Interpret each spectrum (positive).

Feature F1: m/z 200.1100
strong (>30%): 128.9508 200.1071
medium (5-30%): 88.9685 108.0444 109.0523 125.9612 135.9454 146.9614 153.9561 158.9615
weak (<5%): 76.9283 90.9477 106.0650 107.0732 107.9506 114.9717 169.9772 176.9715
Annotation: No annotation. Elutes at 526 s.

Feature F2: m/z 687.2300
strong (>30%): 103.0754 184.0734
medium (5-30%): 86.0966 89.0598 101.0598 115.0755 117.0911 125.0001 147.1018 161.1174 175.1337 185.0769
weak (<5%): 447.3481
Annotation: Small ions: 161.1174 C8H17O3+, 147.1018 C7H15O3+, 117.0911 C6H13O2+, 115.0755 C6H11O2+, 103.0754 C5H11O2+, 101.0598 C5H9O2+, 89.0598 C4H9O2+, 86.0966 C5H12N+. Elutes at 539 s.

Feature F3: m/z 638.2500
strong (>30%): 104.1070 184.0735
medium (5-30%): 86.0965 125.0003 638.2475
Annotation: Small ions: 104.1070 C5H14NO+, 86.0965 C5H12N+. Often a marker: 104.1070 (choline); isomers are possible. Elutes at 532 s.

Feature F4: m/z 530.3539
strong (>30%): 89.0598 [C4H9O2+] 103.0391 [C4H7O3+] 133.0860 [C6H13O3+] 169.1224 [C10H17O2+]
medium (5-30%): 87.0442 [C4H7O2+] 101.0600 [C5H9O2+] 103.0754 [C5H11O2+] 117.0548 [C5H9O3+] 177.1122 [C8H17O4+]
weak (<5%): 117.0911 [C6H13O2+] 147.1017 [C7H15O3+] 161.1178 [C8H17O3+] 447.3476 495.3155 [C24H47O10+]
Annotation: Ion formula probably C24H52NO11+. Confidence 0.51. Elutes at 413 s.

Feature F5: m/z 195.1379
strong (>30%): 81.0701 [C6H9+] 93.0700 [C7H9+] 95.0854 [C7H11+] 107.0853 [C8H11+] 109.1015 [C8H13+] 111.0802 [C7H11O+] 119.0855 [C9H11+] 121.1011 [C9H13+] 135.0445 135.0805 [C9H11O+] 135.1166 [C10H15+] 136.0476 137.0963 [C9H13O+] 139.0756 [C8H11O2+] 149.1327 [C11H17+] 159.1170 [C12H15+] 167.1436 [C11H19O+] 177.1276 [C12H17O+] 195.1384 [C12H19O2+ (precursor)]
medium (5-30%): 89.0600 125.0962 [C8H13O+] 177.0912
Annotation: C12H19O2+; most likely C12H18O2 as [M+H]+. No structure assigned. Confidence 0.85. Elutes at 508 s.

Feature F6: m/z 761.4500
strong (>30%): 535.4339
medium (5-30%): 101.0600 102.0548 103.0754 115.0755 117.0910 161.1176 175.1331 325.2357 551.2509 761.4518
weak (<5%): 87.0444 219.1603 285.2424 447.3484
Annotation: Small ions: 161.1176 C8H17O3+, 117.0910 C6H13O2+, 115.0755 C6H11O2+, 103.0754 C5H11O2+, 102.0548 C4H8NO2+, 101.0600 C5H9O2+. Elutes at 570 s.

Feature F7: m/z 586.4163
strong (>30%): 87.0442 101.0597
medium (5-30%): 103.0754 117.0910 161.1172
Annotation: Candidate ion formulas, none certain: C28H60NO11+ (96% of fragment height). Top candidate: [M+NH4]+ of C28H56O11. Under C28H60NO11+: fragments: 161.1172 C8H17O3+, 117.0910 C6H13O2+, 103.0754 C5H11O2+, 101.0597 C5H9O2+, 87.0442 C4H7O2+. Elutes at 563 s.

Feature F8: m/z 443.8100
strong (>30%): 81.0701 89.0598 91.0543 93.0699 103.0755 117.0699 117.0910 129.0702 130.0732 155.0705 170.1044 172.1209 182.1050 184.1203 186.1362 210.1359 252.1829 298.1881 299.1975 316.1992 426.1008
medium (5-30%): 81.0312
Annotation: Small ions: 155.0705 C8H11O3+, 129.0702 C10H9+, 117.0910 C6H13O2+, 117.0699 C9H9+, 103.0755 C5H11O2+, 93.0699 C7H9+, 91.0543 C7H7+, 89.0598 C4H9O2+, 81.0701 C6H9+. Often a marker: 91.0543 (benzyl or tropylium), 89.0598 (polyethylene glycol unit); isomers are possible. Elutes at 583 s.

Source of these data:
Source: Pseudo-nitzschia subpacifica
Acquired on: Q-Exactive
Preparation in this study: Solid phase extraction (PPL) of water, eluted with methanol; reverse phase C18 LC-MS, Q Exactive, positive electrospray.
Sample metadata: material: culture dissolved organic matter; extract: unfiltered
Data set: Pseudonitzschia Metabolomes
Tags: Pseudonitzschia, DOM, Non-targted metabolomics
